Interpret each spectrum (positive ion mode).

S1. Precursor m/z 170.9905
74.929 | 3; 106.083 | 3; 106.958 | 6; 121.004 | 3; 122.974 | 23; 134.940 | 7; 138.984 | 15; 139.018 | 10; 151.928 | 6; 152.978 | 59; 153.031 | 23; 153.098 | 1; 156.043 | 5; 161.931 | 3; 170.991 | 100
Reads as calcium adduct ion (CaC4H7N2OS+). Eluted at 496 s.

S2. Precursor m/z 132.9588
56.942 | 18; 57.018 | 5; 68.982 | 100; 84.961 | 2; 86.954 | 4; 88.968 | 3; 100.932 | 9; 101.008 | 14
Reads as inorganic or metal-containing ion. Eluted at 501 s.

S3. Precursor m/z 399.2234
60.044 | 7; 71.063 | 4; 73.029 | 98 [C3H5O2+]; 89.059 | 100 [C4H9O2+]; 100.113 | 10; 117.086 | 6; 128.075 | 4; 133.084 | 23; 138.064 | 7; 149.082 | 8; 165.053 | 2; 165.089 | 5; 183.062 | 6; 205.136 | 3; 209.169 | 9; 210.150 | 3; 223.261 | 4; 230.077 | 4; 241.032 | 3; 250.110 | 4; 268.906 | 2; 277.090 | 5; 305.343 | 6; 316.884 | 6; 330.895 | 6; 334.851 | 10; 334.882 | 4; 344.011 | 2; 344.856 | 3; 346.847 | 5; 361.105 | 4
Ion C17H35O10+, likely [M+H]+ of C17H34O10; structure open. Eluted at 498 s.
Chance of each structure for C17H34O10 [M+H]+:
O=C(O)CCOCCOCCOCCOCCOCCOCCOCCO (43%)
COC(=O)COCCOCCOCCOCCOCCOCCOCCO (6%)
not listed (51%)

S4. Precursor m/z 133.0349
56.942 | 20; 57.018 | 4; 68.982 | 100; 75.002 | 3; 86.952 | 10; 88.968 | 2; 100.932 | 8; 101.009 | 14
Reads as magnesium adduct ion (MgC3H9O4+). Eluted at 504 s.

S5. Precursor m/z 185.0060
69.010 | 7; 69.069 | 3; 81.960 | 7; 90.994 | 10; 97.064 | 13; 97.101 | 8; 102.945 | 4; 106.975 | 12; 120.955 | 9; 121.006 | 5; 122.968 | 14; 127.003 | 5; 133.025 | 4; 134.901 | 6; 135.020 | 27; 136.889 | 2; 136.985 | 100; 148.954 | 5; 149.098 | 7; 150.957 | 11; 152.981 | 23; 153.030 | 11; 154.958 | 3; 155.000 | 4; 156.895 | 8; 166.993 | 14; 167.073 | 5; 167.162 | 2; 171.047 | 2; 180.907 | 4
Reads as inorganic or metal-containing ion. A better scan would help confirm this. Eluted at 503 s.

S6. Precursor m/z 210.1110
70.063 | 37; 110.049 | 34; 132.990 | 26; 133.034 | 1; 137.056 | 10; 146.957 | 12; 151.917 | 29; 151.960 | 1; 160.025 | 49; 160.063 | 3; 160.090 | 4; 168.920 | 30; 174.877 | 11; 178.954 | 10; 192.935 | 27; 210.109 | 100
Ion formula C9H17NNaO3+; adduct and structure open. Another ion of the same compound would help confirm this. Much of the strong signal is not assigned to this ion. Eluted at 507 s.

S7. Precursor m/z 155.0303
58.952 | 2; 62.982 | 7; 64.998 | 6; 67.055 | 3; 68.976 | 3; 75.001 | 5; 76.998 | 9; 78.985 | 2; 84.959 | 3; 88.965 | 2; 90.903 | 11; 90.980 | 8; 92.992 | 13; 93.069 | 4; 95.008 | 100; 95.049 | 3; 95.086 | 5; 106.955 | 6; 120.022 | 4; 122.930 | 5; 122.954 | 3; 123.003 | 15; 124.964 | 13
Mass differences fit CH4O to 123.003, C2H4O2 to 95.008. Eluted at 494 s.

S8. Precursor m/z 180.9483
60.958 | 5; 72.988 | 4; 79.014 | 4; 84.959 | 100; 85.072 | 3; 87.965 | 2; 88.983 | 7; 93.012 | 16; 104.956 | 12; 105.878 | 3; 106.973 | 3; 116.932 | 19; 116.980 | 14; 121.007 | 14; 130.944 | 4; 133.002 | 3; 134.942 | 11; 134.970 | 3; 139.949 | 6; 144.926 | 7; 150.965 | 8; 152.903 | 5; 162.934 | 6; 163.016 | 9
Reads as inorganic or metal-containing ion. Eluted at 502 s.

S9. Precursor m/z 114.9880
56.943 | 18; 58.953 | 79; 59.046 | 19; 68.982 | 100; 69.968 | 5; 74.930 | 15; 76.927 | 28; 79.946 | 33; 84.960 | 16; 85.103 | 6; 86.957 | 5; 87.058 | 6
Reads as inorganic or metal-containing ion. Eluted at 487 s.

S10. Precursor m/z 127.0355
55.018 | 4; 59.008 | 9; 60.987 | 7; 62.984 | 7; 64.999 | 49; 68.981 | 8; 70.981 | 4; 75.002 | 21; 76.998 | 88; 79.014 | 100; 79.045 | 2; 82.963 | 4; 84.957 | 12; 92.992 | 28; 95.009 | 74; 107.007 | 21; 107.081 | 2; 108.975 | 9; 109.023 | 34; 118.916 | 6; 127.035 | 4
Reads as magnesium adduct ion (MgC3H7N2O2+). Eluted at 508 s.

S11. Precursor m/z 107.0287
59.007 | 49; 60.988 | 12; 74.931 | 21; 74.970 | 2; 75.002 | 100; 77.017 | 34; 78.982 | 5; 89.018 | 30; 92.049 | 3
Mass differences fit H2O to 89.018, CH2O to 77.017, CH4O to 75.002. Eluted at 498 s.

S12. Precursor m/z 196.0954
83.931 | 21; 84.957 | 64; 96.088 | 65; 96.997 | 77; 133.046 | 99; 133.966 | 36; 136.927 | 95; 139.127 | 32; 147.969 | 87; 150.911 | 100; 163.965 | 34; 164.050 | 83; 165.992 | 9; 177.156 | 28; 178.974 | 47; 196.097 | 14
Tentative composition C8H15NNaO3+. Another ion of the same compound would help confirm this. Much of the strong signal is not assigned to this ion. Eluted at 493 s.

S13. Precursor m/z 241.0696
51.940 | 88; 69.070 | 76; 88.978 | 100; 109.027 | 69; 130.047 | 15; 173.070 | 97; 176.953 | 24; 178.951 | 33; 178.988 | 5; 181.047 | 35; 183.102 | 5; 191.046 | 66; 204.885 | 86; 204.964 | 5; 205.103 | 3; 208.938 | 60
Mass differences fit C2H4O2 to 181.047, C5H8O4 to 109.027. Eluted at 508 s.

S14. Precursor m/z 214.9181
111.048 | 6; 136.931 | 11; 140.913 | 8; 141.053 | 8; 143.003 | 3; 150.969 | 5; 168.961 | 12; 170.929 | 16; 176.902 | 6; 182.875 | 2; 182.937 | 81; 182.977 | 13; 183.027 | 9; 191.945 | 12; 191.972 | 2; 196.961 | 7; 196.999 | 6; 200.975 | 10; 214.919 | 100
Reads as inorganic or metal-containing ion. A better scan would help confirm this. Eluted at 488 s.

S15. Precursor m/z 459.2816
87.043 | 6; 89.059 | 100 [C4H9O2+ from *CCOCCO]; 131.071 | 10 [C6H11O3+]; 133.086 | 74 [C6H13O3+ from *CCOCCOCCO]; 177.111 | 12 [C8H17O4+ from *CCOCCOCCOCCO]; 221.137 | 3; 325.111 | 2
Likely decaethylene glycol, OCCOCCOCCOCCOCCOCCOCCOCCOCCOCCO (C20H42O11, [M+H]+). Likely class: Organooxygen compounds. Eluted at 502 s.
Chance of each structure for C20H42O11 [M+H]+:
decaethylene glycol, OCCOCCOCCOCCOCCOCCOCCOCCOCCOCCO (81%)
not listed (19%)

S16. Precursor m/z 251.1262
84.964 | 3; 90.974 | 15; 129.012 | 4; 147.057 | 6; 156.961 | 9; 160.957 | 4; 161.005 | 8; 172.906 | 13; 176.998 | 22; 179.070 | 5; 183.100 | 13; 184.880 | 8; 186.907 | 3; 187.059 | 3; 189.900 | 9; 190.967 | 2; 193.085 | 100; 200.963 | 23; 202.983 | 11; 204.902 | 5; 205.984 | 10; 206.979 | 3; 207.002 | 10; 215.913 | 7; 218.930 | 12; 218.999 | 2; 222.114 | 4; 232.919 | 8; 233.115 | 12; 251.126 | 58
Tentative composition C12H20NaO4+. Eluted at 486 s.

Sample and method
Organism: Mus musculus
Instrument: 6545 Q-TOF LC/MS
Study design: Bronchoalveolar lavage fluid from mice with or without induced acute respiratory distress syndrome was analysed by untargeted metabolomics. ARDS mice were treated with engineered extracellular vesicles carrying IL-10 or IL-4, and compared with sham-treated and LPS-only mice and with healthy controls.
Run details: latitude and longitude as deposited: 40.00 N, 83.02 W; treatment: IL-4 engineered extracellular vesicles; extract: chloroform-methanol-water (1:3:1); health: ARDS (acute respiratory distress syndrome); material: bronchoalveolar lavage fluid
Study: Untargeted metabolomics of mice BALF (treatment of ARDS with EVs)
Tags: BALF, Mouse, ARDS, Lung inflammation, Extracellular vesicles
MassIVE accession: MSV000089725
